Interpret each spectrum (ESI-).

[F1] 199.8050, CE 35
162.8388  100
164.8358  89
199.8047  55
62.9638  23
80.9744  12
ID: Likely inorganic or metal-containing ion. Confidence 0.80. tR 69 s.

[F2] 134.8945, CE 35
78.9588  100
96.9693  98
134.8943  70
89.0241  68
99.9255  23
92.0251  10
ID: Likely inorganic or metal-containing ion. Confidence 0.80. tR 69 s.

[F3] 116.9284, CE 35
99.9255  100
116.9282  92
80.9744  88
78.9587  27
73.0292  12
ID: Likely inorganic or metal-containing ion. Confidence 0.80. tR 69 s.

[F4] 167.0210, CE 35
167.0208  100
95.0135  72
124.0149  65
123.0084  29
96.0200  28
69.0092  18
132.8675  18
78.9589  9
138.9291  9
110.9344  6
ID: Composition C5H3N4O3-; not identified further. tR 70 s.

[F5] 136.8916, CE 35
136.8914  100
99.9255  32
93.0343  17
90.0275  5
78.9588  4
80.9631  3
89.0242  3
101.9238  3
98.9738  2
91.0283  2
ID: Likely inorganic or metal-containing ion. Confidence 0.80. tR 70 s.

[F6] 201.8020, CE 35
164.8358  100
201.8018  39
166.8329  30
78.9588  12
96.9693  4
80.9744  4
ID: Likely inorganic or metal-containing ion. Confidence 0.80. tR 70 s.

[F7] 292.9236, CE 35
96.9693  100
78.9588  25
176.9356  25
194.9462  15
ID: Likely inorganic or metal-containing ion. Confidence 0.80. tR 70 s.

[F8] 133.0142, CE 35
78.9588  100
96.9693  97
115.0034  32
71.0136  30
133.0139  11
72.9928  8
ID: Composition C4H5O5-; not identified further. Much of the strong signal is not assigned to this ion. tR 70 s.

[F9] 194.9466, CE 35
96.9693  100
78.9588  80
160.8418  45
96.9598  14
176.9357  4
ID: Likely inorganic or metal-containing ion. Confidence 0.80. tR 71 s.

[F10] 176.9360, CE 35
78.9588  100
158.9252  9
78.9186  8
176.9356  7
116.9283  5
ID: Likely inorganic or metal-containing ion. This scan alone may not settle the call. Confidence 0.78. tR 71 s.

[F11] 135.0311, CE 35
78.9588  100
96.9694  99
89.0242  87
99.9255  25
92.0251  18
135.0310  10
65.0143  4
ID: Tentative composition C5H3N4O-. Possibly formed in the source. Much of the strong signal is not assigned to this ion. The spectrum may be mixed. tR 71 s.

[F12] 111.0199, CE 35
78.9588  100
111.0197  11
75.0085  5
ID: Likely inorganic or metal-containing ion. Confidence 0.65. The spectrum may be mixed. tR 71 s.

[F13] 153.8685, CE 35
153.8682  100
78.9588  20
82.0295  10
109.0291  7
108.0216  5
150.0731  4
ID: Likely inorganic or metal-containing ion. This scan alone may not settle the call. Confidence 0.78. tR 72 s.

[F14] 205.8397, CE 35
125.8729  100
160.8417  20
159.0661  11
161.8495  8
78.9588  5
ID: Likely inorganic or metal-containing ion. Confidence 0.80. tR 72 s.

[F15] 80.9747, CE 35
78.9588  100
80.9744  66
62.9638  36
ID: Composition H2O3P-; not identified further. Possibly formed in the source. tR 72 s.

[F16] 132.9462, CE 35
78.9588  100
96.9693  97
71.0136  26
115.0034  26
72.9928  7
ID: Likely inorganic or metal-containing ion. Confidence 0.80. The spectrum may be mixed. tR 73 s.

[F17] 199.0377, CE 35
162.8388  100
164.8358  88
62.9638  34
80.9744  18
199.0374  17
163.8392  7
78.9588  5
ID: Likely formula C5H13O6P ([M-H]-, ion C5H12O6P-). Much of the strong signal is not assigned to this ion. tR 73 s.

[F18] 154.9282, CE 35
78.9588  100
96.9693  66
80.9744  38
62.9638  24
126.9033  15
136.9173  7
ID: Likely inorganic or metal-containing ion. Confidence 0.80. tR 73 s.

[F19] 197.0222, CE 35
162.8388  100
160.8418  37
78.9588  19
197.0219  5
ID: Likely inorganic or metal-containing ion. Confidence 0.80. tR 73 s.

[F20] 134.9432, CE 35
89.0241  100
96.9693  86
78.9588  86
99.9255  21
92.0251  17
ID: Likely inorganic or metal-containing ion. This scan alone may not settle the call. Confidence 0.78. The spectrum may be mixed. tR 73 s.

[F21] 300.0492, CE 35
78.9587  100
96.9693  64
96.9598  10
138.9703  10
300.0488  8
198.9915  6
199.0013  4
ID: Tentatively N-Acetyl-D-Glucosamine 6-Phosphate, CC(=O)NC1C(O)OC(COP(=O)(O)O)C(O)C1O (C8H16NO9P, [M-H]-). Class: Organooxygen compounds. Confidence 0.60. tR 73 s.
Fragment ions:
78.9587 O3P-
96.9693 H2O4P-
199.0013 C4H8O7P- (C4H7NO2 lost)
300.0488 C8H15NO9P- (precursor)
Structure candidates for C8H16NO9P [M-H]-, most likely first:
60% N-Acetyl-D-Glucosamine 6-Phosphate, CC(=O)NC1C(O)OC(COP(=O)(O)O)C(O)C1O
7% CC(=O)NC(C=O)C(O)C(O)C(O)COP(=O)(O)O
33% something else

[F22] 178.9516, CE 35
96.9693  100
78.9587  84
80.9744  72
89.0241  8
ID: Likely inorganic or metal-containing ion. Confidence 0.80. tR 73 s.

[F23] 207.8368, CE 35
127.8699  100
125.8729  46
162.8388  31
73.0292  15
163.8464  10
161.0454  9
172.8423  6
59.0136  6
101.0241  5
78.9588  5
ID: Likely inorganic or metal-containing ion. Confidence 0.80. tR 74 s.

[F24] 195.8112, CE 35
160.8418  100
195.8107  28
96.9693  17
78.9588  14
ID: Likely inorganic or metal-containing ion. Confidence 0.80. tR 74 s.

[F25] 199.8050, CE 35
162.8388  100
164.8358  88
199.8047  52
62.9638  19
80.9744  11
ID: Likely inorganic or metal-containing ion. Confidence 0.80. tR 74 s.

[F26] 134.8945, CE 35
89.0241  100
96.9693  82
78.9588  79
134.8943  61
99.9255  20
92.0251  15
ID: Likely inorganic or metal-containing ion. Confidence 0.80. tR 74 s.

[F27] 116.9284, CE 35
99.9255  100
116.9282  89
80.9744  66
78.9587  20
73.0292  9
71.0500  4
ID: Likely inorganic or metal-containing ion. Confidence 0.80. tR 75 s.

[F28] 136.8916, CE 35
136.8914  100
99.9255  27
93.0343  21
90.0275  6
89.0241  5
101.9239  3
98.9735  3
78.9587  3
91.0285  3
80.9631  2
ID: Likely inorganic or metal-containing ion. Confidence 0.80. tR 75 s.

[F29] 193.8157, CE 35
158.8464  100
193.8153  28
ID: Likely inorganic or metal-containing ion. This scan alone may not settle the call. Confidence 0.78. tR 75 s.

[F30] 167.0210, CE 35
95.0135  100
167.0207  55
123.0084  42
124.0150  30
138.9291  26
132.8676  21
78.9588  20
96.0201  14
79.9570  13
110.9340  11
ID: Composition C5H3N4O3-; not identified further. tR 75 s.

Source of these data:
Organism or sample type: Homo sapiens
Acquired on: Thermo Fusion Tribrid Orbitrap
Sample: material: colon biopsy; clinical group: ulcerative colitis; treatment: before FMT-AID; factor: Pre-FMT; chromatography: Reversed phase; ACQUITY UPLC CSH C18 (100 x 1 mm, 1.7 um); sample source: Biopsy
Data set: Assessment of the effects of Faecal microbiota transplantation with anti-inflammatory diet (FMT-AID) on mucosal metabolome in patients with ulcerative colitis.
